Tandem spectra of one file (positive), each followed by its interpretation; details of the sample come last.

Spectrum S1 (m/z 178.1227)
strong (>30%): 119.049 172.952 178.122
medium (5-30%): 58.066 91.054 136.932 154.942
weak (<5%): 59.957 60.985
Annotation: Ion formula probably C11H16NO+. It comes off at 0.5 min.

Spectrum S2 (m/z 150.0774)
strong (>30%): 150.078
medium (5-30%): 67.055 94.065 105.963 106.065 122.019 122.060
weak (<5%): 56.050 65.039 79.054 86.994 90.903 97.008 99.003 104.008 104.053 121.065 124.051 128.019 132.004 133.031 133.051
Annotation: C6H8N5+; most likely C6H7N5 as [M+H]+. No structure assigned. It comes off at 0.4 min.

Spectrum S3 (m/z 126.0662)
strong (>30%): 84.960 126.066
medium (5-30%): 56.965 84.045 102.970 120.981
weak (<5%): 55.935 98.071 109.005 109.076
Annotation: Ion formula C5H8N3O+; adduct and structure open. This scan alone may not settle the call. Much of the strong signal is not assigned to this ion. It comes off at 0.4 min.

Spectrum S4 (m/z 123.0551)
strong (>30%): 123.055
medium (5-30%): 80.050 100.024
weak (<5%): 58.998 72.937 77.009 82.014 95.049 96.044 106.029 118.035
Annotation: [M+H]+ of C6H6N2O, probably Nicotinamide, NC(=O)c1cccnc1. Class: Pyridines and derivatives. It comes off at 0.3 min.
Annotated peaks: 123.055: C6H7N2O+ precursor | 106.029: C6H4NO+ | 96.044: C5H6NO+ | 80.050: C5H6N+
Possible structures for C6H6N2O [M+H]+ (probability): Nicotinamide, NC(=O)c1cccnc1 89% | Isonicotinamide, NC(=O)c1ccncc1 4% | not listed 7%

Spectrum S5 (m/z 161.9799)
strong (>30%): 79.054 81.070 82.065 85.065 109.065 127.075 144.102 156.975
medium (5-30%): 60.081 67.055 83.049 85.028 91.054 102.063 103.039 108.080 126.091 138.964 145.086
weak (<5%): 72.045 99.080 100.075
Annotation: No confident formula. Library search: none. It comes off at 0.3 min.

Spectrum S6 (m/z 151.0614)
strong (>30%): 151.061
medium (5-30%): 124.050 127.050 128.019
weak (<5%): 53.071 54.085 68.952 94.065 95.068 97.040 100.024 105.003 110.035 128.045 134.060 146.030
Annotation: Ion formula probably C6H7N4O+. This scan alone may not settle the call. It comes off at 0.4 min.

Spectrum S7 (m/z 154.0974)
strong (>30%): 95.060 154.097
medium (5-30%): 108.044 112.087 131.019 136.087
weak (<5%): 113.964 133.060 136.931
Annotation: [M+H]+ of C7H11N3O, probably N-Acetylhistamine, CC(=O)NCCc1c[nH]cn1. It comes off at 0.3 min.
Annotated peaks: 154.097: C7H12N3O+ precursor | 136.087: C7H10N3+ | 112.087: C5H10N3+ | 108.044: C6H6NO+ | 95.060: C5H7N2+ (*CCc1c[nH]cn1)
Possible structures for C7H11N3O [M+H]+ (probability): N-Acetylhistamine, CC(=O)NCCc1c[nH]cn1 86% | not listed 14%

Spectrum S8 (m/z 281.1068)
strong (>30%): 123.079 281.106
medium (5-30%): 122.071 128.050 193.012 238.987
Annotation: Ion formula probably C12H17N4O2S+. It comes off at 0.5 min.
Annotated peaks: 281.106: C12H17N4O2S+ precursor | 128.050: C9H6N+ | 123.079: C6H9N3+• | 122.071: C6H8N3+
Possible structures for C12H16N4O2S [M+H]+ (probability): Cc1ncc(Cn2c(C)c(CCO)sc2=O)c(N)n1 36% | not listed 64%

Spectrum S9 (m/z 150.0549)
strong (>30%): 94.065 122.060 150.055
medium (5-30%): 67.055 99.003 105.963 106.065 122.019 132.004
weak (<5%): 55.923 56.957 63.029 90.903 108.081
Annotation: Ion formula C8H8NO2+; adduct and structure open. This scan alone may not settle the call. It comes off at 0.4 min.
Annotated peaks: 150.055: C8H8NO2+ precursor | 122.060: C7H8NO+ | 106.065: C7H8N+ | 94.065: C6H8N+ | 67.055: C5H7+
Possible structures for C8H9NO3 [M+H-H2O]+ (probability): Pyridoxal, Cc1ncc(CO)c(C=O)c1O 22% | not listed 78%

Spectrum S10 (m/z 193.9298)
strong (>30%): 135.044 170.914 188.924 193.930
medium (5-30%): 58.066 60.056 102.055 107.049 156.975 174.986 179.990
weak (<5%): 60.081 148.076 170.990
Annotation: Likely inorganic or metal-containing ion. This scan alone may not settle the call. It comes off at 0.4 min.

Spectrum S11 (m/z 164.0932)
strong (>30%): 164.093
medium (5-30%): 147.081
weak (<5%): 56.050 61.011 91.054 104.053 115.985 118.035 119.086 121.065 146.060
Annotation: Ion formula probably C7H10N5+. This scan alone may not settle the call. It comes off at 0.5 min.

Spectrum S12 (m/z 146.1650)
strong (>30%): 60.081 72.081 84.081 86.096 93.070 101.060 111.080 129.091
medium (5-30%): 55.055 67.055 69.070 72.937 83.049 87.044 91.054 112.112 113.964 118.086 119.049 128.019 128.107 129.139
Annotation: Tentatively spermidine, NCCCCNCCCN (C7H19N3, [M+H]+). It comes off at 0.4 min.

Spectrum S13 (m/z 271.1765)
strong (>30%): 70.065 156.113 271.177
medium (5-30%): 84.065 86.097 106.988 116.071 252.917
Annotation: C12H23N4O3+; most likely C12H22N4O3 as [M+H]+. No structure assigned. It comes off at 0.5 min.
Annotated peaks: 271.177: C12H23N4O3+ precursor | 156.113: C7H14N3O+ | 116.071: C5H10NO2+ | 86.097: C5H12N+ | 70.065: C4H8N+

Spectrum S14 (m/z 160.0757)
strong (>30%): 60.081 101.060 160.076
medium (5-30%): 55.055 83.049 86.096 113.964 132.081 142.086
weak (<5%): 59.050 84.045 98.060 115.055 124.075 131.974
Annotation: C10H10NO+; most likely C10H9NO as [M+H]+. No structure assigned. It comes off at 0.4 min.

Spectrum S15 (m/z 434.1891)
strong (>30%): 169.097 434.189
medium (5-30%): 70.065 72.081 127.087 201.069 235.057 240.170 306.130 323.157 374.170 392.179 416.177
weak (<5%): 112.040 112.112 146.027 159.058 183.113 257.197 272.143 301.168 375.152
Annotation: C17H32N5O4S2+; most likely C17H31N5O4S2 as [M+H]+. No structure assigned. It comes off at 0.4 min.
Annotated peaks: 434.189: C17H32N5O4S2+ precursor | 416.177: C17H30N5O3S2+ | 392.179: C15H30N5O3S2+ | 375.152: C15H27N4O3S2+ | 323.157: C12H27N4O2S2+ | 306.130: C12H24N3O2S2+ | 272.143: C12H22N3O2S+ | 257.197: C12H25N4O2+ | 240.170: C12H22N3O2+ | 183.113: C9H15N2O2+ | 169.097: C8H13N2O2+ | 159.058: C6H11N2OS+ | 146.027: C5H8NO2S+ | 127.087: C6H11N2O+ | 112.112: C7H14N+ | 112.040: C5H6NO2+ | 72.081: C4H10N+ | 70.065: C4H8N+

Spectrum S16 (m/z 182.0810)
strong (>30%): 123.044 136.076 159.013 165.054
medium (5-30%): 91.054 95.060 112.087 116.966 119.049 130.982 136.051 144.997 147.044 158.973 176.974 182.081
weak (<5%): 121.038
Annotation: [M+H]+ of C9H11NO3, probably Tyrosine, NC(Cc1ccc(O)cc1)C(=O)O. Class: Carboxylic acids and derivatives. It comes off at 0.4 min.
Annotated peaks: 182.081: C9H12NO3+ precursor | 165.054: C9H9O3+ | 147.044: C9H7O2+ | 136.076: C8H10NO+ tyrosine immonium | 123.044: C7H7O2+ | 119.049: C8H7O+ | 91.054: C7H7+ benzyl/tropylium
Possible structures for C9H11NO3 [M+H]+ (probability): Tyrosine, NC(Cc1ccc(O)cc1)C(=O)O 85% | not listed 15%

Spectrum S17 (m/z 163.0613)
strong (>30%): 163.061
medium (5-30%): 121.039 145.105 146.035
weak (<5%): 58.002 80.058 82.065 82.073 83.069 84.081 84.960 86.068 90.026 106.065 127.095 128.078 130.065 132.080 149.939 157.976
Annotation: C7H7N4O+; most likely C7H6N4O as [M+H]+. No structure assigned. This scan alone may not settle the call. It comes off at 0.4 min.
Annotated peaks: 163.061: C7H7N4O+ precursor | 146.035: C7H4N3O+ | 121.039: C6H5N2O+

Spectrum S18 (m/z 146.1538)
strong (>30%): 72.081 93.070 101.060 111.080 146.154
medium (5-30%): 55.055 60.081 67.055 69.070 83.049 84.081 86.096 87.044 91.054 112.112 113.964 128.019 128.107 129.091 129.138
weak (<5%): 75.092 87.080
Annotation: Ion formula probably C8H20NO+. It comes off at 0.3 min.

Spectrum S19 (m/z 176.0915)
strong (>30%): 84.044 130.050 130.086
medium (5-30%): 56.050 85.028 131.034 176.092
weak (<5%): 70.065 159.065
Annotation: [M+H]+ of C7H13NO4, probably Poly(gamma-ethyl L-glutamate), CCOC(=O)CCC(N)C(=O)O. Class: Carboxylic acids and derivatives. It comes off at 0.4 min.
Annotated peaks: 176.092: C7H14NO4+ precursor | 131.034: C5H7O4+ | 130.086: C6H12NO2+ | 130.050: C5H8NO3+ | 85.028: C4H5O2+ | 84.044: C4H6NO+ | 70.065: C4H8N+ | 56.050: C3H6N+
Possible structures for C7H13NO4 [M+H]+ (probability): Poly(gamma-ethyl L-glutamate), CCOC(=O)CCC(N)C(=O)O 76% | not listed 24%

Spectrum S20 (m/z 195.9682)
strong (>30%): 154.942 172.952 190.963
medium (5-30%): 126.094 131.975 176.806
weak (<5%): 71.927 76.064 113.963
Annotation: Likely inorganic or metal-containing ion. It comes off at 0.4 min.

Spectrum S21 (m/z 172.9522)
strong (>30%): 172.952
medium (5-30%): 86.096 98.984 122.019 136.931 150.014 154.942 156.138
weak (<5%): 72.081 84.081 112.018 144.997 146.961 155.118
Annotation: Likely inorganic or metal-containing ion. This scan alone may not settle the call. It comes off at 0.4 min.

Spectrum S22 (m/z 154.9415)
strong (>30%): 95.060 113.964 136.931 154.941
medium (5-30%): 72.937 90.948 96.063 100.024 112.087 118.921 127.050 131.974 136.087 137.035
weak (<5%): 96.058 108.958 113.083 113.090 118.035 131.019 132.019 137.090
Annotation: Likely inorganic or metal-containing ion. This scan alone may not settle the call. It comes off at 0.3 min.

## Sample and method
Source given for the study: environmental samples
Acquired on: Q Exactive
Method: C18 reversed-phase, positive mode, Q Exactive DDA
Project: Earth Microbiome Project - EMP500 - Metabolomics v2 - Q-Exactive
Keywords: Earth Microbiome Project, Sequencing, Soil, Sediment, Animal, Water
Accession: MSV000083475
